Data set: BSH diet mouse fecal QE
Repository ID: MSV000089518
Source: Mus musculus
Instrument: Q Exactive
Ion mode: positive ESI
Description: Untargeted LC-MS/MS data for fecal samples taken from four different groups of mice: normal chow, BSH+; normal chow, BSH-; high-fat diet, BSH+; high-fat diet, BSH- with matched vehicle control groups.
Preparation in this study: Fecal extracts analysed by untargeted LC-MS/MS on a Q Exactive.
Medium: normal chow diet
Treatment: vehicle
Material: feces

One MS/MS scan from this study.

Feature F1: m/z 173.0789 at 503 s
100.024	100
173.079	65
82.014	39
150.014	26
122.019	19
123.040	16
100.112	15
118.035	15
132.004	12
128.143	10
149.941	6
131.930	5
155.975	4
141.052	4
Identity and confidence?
Ion formula probably C6H14NaO4+. The call may need more than this one scan. Much of the strong signal is not assigned to this ion.
